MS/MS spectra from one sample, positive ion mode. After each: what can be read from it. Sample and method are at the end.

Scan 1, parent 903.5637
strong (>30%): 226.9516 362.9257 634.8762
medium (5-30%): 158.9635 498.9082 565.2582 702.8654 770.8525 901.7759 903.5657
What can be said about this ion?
Best ion formula, uncertain: C55H75N4O7+. A better scan would help confirm this. Much of the strong signal is not assigned to this ion. Retention time: 11.9 min.

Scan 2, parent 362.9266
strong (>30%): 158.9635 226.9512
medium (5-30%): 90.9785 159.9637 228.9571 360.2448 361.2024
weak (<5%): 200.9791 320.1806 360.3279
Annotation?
Likely inorganic or metal-containing ion. Retention time: 11.6 min.

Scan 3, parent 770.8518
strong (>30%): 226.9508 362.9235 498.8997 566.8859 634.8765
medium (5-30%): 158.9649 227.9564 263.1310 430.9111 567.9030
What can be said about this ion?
Probably not a sample metabolite as such: salt cluster ion, C11H7O18F6Na10+. A better scan would help confirm this. Retention time: 12.4 min.

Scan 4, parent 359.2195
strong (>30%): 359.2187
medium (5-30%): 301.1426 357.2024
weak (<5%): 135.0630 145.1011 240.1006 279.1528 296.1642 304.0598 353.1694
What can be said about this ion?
The ion is C20H32NaO4+. A better scan would help confirm this. Retention time: 6.6 min.

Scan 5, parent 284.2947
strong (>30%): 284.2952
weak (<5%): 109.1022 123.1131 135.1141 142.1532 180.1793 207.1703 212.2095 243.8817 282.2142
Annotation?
The ion is C18H38NO+. Retention time: 10.6 min.

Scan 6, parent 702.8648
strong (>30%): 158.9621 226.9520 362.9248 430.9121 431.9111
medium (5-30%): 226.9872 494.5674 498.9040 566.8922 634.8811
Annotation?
Probably not a sample metabolite as such: salt cluster ion, C10H6O16F6Na9+. Retention time: 11.5 min.

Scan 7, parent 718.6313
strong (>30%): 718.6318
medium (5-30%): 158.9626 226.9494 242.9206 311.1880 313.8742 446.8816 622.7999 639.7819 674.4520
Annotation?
Best ion formula, uncertain: C43H85NNaO5+. Another ion of the same compound would help confirm this. Much of the strong signal is not assigned to this ion. Retention time: 9.8 min.

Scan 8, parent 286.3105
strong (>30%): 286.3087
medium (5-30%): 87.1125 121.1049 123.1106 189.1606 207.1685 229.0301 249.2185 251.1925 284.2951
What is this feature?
The ion is C18H40NO+. A better scan would help confirm this. Retention time: 9.6 min.

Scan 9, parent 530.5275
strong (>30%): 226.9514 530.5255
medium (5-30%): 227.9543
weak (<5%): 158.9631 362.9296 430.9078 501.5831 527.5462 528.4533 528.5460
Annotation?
Best ion formula, uncertain: C34H69NNaO+. Another ion of the same compound would help confirm this. Retention time: 12.3 min.

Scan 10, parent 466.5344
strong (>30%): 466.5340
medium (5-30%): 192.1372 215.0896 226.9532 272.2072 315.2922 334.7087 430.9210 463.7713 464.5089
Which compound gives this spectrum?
Best ion formula, uncertain: C32H68N+. A better scan would help confirm this. Retention time: 11.5 min.

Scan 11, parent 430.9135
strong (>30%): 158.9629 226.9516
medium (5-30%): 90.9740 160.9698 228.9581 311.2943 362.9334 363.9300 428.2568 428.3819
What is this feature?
Likely inorganic or metal-containing ion. Retention time: 12.2 min.

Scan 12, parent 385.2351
strong (>30%): 339.1937 [C20H28NaO3+] 385.2343 [C22H34NaO4+ precursor]
medium (5-30%): 257.1501 [C15H22NaO2+] 258.1510 327.1910 [C19H28NaO3+] 338.1801 340.1956 367.2237 [C22H32NaO3+] 368.2273 383.2217
What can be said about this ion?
Likely formula C22H34O4 ([M+Na]+, ion C22H34NaO4+). Retention time: 7.6 min.

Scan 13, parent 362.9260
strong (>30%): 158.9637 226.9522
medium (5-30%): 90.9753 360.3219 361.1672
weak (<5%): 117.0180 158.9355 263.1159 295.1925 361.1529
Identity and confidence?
Likely inorganic or metal-containing ion. Retention time: 11.1 min.

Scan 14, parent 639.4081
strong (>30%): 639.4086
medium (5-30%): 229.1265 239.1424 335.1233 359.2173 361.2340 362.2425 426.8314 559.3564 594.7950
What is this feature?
Best ion formula, uncertain: C33H60NaO10+. Another ion of the same compound would help confirm this. Retention time: 6.6 min.

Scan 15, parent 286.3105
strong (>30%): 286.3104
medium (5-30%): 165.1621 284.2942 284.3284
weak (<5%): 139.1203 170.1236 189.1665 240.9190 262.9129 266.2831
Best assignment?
Best ion formula, uncertain: C18H40NO+. Retention time: 11.0 min.

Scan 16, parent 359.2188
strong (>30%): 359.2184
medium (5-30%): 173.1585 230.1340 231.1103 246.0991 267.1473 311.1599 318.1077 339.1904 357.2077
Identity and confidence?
Best ion formula, uncertain: C20H32NaO4+. A better scan would help confirm this. Retention time: 6.7 min.

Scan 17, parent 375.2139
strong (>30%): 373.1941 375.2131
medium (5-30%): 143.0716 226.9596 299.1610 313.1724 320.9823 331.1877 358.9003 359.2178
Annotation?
Best ion formula, uncertain: C20H32NaO5+. Retention time: 5.4 min.

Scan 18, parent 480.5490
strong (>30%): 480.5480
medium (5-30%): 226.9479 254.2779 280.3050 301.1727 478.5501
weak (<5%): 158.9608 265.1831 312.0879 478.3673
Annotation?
Best ion formula, uncertain: C33H70N+. A better scan would help confirm this. Retention time: 11.7 min.

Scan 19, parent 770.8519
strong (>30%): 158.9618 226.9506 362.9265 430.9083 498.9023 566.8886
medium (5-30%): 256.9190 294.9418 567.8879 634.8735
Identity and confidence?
Probably not a sample metabolite as such: salt cluster ion, C11H7O18F6Na10+. Retention time: 11.8 min.

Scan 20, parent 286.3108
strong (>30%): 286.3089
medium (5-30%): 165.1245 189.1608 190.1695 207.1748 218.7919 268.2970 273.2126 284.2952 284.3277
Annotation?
Best ion formula, uncertain: C18H40NO+. Retention time: 9.7 min.

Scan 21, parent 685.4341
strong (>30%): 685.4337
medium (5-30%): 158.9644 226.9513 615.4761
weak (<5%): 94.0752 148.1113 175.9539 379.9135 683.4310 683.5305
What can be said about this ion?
Best ion formula, uncertain: C42H63NaO4P+. Another ion of the same compound would help confirm this. Retention time: 11.4 min.

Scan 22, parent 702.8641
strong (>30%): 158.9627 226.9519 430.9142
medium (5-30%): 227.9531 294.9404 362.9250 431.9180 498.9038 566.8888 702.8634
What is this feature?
Probably not a sample metabolite as such: salt cluster ion, C10H6O16F6Na9+. Retention time: 12.5 min.

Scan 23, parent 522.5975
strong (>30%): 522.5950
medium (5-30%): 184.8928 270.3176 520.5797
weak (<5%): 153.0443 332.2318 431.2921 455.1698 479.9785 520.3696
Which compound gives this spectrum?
Best ion formula, uncertain: C36H76N+. Retention time: 9.6 min.

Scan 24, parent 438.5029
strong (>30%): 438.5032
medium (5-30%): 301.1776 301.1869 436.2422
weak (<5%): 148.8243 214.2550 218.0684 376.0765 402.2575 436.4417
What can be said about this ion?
Best ion formula, uncertain: C30H64N+. A better scan would help confirm this. Retention time: 11.7 min.

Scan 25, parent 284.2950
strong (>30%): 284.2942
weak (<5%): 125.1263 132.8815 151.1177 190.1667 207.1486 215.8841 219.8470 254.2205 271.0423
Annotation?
Best ion formula, uncertain: C18H38NO+. Retention time: 10.4 min.

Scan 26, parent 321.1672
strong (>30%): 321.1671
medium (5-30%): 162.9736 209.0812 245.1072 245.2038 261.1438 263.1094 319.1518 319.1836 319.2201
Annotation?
Best ion formula, uncertain: C16H26NaO5+. This spectrum alone may not be enough to confirm it. Retention time: 3.9 min.

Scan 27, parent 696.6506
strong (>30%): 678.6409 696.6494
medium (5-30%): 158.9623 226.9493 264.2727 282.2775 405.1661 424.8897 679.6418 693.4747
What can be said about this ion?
Likely formula C43H85NO5 ([M+H]+, ion C43H86NO5+). Retention time: 10.0 min.

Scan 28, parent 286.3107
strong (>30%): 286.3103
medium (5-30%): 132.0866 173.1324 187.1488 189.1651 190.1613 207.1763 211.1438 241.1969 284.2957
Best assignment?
The ion is C18H40NO+. A better scan would help confirm this. Retention time: 9.5 min.

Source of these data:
Organism: Cyanobacteria
Acquired on: maXis
Preparation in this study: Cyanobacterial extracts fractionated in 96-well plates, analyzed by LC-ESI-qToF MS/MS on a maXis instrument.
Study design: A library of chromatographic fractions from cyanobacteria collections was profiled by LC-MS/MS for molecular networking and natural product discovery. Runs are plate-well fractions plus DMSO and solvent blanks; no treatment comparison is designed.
Sample: method: LC-ESI-qToF MS/MS, maXis
Study: Cyanobacteria
Repository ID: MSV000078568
